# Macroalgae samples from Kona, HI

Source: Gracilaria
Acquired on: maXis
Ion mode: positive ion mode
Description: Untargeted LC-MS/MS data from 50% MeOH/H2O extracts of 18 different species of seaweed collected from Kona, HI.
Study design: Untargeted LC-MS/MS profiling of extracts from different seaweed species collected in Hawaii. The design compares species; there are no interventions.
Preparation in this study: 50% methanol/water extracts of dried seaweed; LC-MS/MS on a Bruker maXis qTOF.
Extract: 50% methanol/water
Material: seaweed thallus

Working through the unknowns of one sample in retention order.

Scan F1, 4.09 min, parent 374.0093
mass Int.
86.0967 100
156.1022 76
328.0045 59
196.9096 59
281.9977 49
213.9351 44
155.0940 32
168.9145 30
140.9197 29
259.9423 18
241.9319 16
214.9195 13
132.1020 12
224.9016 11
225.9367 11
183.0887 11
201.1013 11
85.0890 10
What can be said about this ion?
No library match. No confident formula. Mass differences fit CH2O2 to 328.0045. Low-mass fragments fit 156.1022 C8H14NO2+, 132.1020 C6H14NO2+, 86.0967 C5H12N+. Commonly read as 86.0967 (leucine or isoleucine immonium), though other structures fit.

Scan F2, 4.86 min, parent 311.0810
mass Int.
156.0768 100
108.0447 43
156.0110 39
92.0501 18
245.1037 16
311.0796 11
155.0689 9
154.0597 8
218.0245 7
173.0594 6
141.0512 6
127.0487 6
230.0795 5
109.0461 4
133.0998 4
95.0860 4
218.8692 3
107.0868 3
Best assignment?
[M+H]+ of C12H14N4O4S, probably Sulfadimethoxine, COc1cc(NS(=O)(=O)c2ccc(N)cc2)nc(OC)n1. Class: Benzene and substituted derivatives.
Assigned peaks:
92.0501 C6H6N+ (*c1ccc(N)cc1)
108.0447 C6H6NO+
156.0110 C6H6NO2S+ (*S(=O)(=O)c1ccc(N)cc1)
156.0768 C6H10N3O2+ (*Nc1cc(OC)nc(OC)n1)
245.1037 C12H13N4O2+ (loss of H2O2S)
311.0796 C12H15N4O4S+ (precursor)
Chance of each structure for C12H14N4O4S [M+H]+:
Sulfadimethoxine, COc1cc(NS(=O)(=O)c2ccc(N)cc2)nc(OC)n1, p=0.78
sulphamoprine, COc1cc(OC)nc(NS(=O)(=O)c2ccc(N)cc2)n1, p=0.09
Sulfadoxine, COc1ncnc(NS(=O)(=O)c2ccc(N)cc2)c1OC, p=0.05
not listed, p=0.08

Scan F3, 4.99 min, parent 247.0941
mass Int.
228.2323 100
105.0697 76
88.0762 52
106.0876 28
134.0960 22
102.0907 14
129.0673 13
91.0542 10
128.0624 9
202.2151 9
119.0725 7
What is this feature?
Ion formula C12H16NaO4+; adduct and structure open. This ion alone may not settle the call.

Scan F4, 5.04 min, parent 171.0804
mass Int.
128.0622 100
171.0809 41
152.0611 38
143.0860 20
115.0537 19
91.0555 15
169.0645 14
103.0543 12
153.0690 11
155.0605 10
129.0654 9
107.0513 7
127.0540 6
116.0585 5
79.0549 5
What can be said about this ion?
C12H11O+; most likely C12H10O as [M+H]+. No structure assigned.
Assigned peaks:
79.0549 C6H7+ (loss of C6H4O)
103.0543 C8H7+ (loss of C4H4O)
115.0537 C9H7+ (loss of C3H4O)
127.0540 C10H7+ (loss of C2H4O)
128.0622 C10H8+•
143.0860 C11H11+ (loss of CO)
152.0611 C12H8+•
153.0690 C12H9+ (loss of H2O)
171.0809 C12H11O+ (precursor)

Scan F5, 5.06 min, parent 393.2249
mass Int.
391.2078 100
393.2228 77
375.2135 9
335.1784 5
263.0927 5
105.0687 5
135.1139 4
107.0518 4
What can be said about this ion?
C20H34NaO6+; most likely C20H34O6 as [M+Na]+. No structure assigned.

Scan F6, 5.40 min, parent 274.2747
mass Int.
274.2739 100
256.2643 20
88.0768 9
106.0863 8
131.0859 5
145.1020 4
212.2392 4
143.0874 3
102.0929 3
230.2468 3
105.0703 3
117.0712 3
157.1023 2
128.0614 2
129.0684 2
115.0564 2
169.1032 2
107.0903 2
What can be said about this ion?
Tentative composition C16H36NO2+.

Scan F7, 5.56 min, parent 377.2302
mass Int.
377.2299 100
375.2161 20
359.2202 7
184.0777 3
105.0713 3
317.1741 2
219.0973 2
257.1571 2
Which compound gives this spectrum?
Ion formula C20H34NaO5+; adduct and structure open. This scan alone may not settle the call.

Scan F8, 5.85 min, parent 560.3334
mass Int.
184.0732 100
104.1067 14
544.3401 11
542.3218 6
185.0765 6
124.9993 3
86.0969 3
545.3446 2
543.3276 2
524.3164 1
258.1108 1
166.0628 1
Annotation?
C28H51NO8P+; most likely C28H50NO8P as [M+H]+. No structure assigned. Class: Glycerophospholipids.
Assigned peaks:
104.1067 C5H14NO+
184.0732 C5H15NO4P+
542.3218 C28H49NO7P+ (loss of H2O)
